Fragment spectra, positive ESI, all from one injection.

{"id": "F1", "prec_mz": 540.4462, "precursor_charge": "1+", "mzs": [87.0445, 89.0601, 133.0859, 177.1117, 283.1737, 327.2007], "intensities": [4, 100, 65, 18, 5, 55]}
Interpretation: Tentatively CCCCCCCCCCCCCCOCCOCCOCCOCCOCCOCCOCCO or a related isomer (C28H58O8, [M+NH4]+). Likely class: Organooxygen compounds. Confidence 0.61. RT 356 s.
Fragment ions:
87.0445: C4H7O2+
327.2007: C14H31O8+
Ranked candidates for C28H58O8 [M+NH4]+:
0.61 CCCCCCCCCCCCCCOCCOCCOCCOCCOCCOCCOCCO
0.39 other

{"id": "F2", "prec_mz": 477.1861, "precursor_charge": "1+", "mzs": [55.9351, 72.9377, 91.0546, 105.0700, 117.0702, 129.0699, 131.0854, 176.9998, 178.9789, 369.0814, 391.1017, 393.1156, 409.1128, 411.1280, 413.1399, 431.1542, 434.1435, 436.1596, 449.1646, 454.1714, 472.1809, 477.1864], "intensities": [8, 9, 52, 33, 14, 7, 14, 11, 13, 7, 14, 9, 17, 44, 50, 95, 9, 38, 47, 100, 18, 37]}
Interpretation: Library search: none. No formula scored well. Small ions: 131.0854 C10H11+, 129.0699 C10H9+, 117.0702 C9H9+, 105.0700 C8H9+, 91.0546 C7H7+. RT 356 s.

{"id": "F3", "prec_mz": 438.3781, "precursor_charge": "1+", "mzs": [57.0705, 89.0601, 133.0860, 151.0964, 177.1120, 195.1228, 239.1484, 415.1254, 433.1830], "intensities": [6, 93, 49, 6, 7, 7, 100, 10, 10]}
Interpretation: Ion C23H52NO6+, likely [M+NH4]+ of C23H48O6; structure open. Likely class: Organooxygen compounds. Confidence 0.86. RT 357 s.
Fragment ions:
57.0705: C4H9+
151.0964: C6H15O4+
195.1228: C8H19O5+
239.1484: C10H23O6+ (loss of C13H29N)
Ranked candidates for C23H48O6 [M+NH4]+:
0.12 CCCCCCCCCCCC(C)OCCOCCOCCOCCOCCO (in silico)
0.09 2-[2-[2-[2-(2-tridecoxyethoxy)ethoxy]ethoxy]ethoxy]ethanol, CCCCCCCCCCCCCOCCOCCOCCOCCOCCO
0.79 other

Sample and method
MS platform: q-exactive plus
Run type: blank
Title: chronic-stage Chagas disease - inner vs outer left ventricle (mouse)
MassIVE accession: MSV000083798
